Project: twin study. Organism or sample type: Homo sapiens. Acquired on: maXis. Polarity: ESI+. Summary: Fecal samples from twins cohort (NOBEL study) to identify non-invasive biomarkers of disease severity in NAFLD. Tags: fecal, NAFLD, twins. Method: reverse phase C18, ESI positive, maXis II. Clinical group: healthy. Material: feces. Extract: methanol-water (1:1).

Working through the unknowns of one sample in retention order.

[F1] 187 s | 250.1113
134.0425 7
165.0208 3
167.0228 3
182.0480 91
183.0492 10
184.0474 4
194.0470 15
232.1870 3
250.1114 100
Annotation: Tentatively N-(3-methylbut-2-enyl)-2-methylsulfanyl-7H-purin-6-amine, CSc1nc(NCC=C(C)C)c2[nH]cnc2n1 (C11H15N5S, [M+H]+). This scan alone may not settle the call. Estimated probability 0.53.
Peak assignments: 182.0480 C6H8N5S+ (loss of C5H8) | 250.1114 C11H16N5S+ precursor
Candidates for C11H15N5S [M+H]+, with the chance of each: N-(3-methylbut-2-enyl)-2-methylsulfanyl-7H-purin-6-amine, CSc1nc(NCC=C(C)C)c2[nH]cnc2n1 0.53 | other 0.47

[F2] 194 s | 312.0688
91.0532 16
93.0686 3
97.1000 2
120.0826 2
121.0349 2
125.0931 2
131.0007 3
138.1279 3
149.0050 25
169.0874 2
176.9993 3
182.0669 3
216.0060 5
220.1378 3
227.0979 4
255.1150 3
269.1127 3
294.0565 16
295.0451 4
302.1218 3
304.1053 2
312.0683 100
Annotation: Neutral losses: H2O to 294.0565. Fragments with one fitting formula: 97.1000 C7H13+, 93.0686 C7H9+, 91.0532 C7H7+. Possible markers: 91.0532 (benzyl or tropylium). Formula: undetermined. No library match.

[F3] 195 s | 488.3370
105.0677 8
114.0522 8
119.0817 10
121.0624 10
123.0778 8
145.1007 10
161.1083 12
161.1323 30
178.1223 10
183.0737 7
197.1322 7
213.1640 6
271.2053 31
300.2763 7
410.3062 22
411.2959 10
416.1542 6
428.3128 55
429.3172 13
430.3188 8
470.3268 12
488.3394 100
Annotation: Neutral losses: H2O to 470.3268, C2H4O2 to 428.3128. Fragments with one fitting formula: 161.1323 C12H17+, 145.1007 C11H13+. Formula: undetermined. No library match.

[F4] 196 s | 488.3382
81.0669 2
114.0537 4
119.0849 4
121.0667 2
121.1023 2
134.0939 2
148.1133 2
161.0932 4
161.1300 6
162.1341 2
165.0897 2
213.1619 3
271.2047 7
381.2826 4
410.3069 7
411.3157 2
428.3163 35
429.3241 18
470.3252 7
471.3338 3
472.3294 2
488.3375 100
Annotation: Best ion formula, uncertain: C29H46NO5+. This scan alone may not settle the call. Estimated probability 0.85.
Peak assignments: 114.0537 C5H8NO2+ | 119.0849 C9H11+ | 165.0897 C10H13O2+ | 213.1619 C16H21+ | 271.2047 C19H27O+ | 428.3163 C27H42NO3+ (loss of C2H4O2) | 429.3241 C27H43NO3+• | 470.3252 C29H44NO4+ (loss of H2O) | 488.3375 C29H46NO5+ precursor

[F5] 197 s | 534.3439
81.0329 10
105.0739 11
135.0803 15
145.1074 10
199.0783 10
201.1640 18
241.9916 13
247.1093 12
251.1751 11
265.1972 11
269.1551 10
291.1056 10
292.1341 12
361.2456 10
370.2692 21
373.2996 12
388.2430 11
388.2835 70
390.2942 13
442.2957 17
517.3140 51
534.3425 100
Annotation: Neutral losses: NH3 to 517.3140, C6H10O4 to 388.2835. Fragments with one fitting formula: 145.1074 C5H13N4O+, 135.0803 C9H11O+. Formula: undetermined. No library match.

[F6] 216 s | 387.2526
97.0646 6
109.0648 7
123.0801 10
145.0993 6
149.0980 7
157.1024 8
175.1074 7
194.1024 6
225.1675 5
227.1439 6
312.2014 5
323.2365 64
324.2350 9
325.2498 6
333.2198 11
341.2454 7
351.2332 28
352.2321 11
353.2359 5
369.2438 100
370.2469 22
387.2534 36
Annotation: The ion is C24H35O4+. This scan alone may not settle the call.

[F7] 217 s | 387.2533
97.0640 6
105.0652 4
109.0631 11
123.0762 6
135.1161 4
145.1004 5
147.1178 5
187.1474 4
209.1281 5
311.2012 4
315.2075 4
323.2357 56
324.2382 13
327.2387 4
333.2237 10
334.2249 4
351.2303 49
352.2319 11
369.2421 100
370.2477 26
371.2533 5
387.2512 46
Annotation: [M+H]+ of C24H34O4; a weak lead is 3,12-Dioxochol-4-en-24-oic Acid, CC(CCC(=O)O)C1CCC2C3CCC4=CC(=O)CCC4(C)C3CC(=O)C12C or something close to it. Estimated probability 0.50.
Peak assignments: 97.0640 C6H9O+ | 145.1004 C11H13+ | 323.2357 C23H31O+ (loss of CH2O2 + H2O) | 351.2303 C24H31O2+ (loss of 2 H2O) | 369.2421 C24H33O3+ (loss of H2O) | 387.2512 C24H35O4+ precursor
Candidates for C24H34O4 [M+H]+, with the chance of each: 3,12-Dioxochol-4-en-24-oic Acid, CC(CCC(=O)O)C1CCC2C3CCC4=CC(=O)CCC4(C)C3CC(=O)C12C 0.40 | CC12CCC(=O)C=C1CCC1C2CCC2(C)C1C1CCC1C2(O)CCC(=O)O 0.03 | other 0.57

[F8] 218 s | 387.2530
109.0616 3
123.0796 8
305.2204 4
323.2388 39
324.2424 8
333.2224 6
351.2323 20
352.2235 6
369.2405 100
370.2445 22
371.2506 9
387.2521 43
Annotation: Likely formula C24H34O4 ([M+H]+, ion C24H35O4+). Likely class: Steroids and steroid derivatives. This scan alone may not settle the call. Estimated probability 0.85.
Peak assignments: 123.0796 C8H11O+ | 351.2323 C24H31O2+ (loss of 2 H2O) | 369.2405 C24H33O3+ (loss of H2O) | 387.2521 C24H35O4+ precursor
Candidates for C24H34O4 [M+H]+, with the chance of each: 3,12-Dioxochol-4-en-24-oic Acid, CC(CCC(=O)O)C1CCC2C3CCC4=CC(=O)CCC4(C)C3CC(=O)C12C 0.41 | 7,12-Dioxochol-5-en-24-oic Acid, CC(CCC(=O)O)C1CCC2C3C(=O)C=C4CCCCC4(C)C3CC(=O)C12C 0.03 | other 0.56
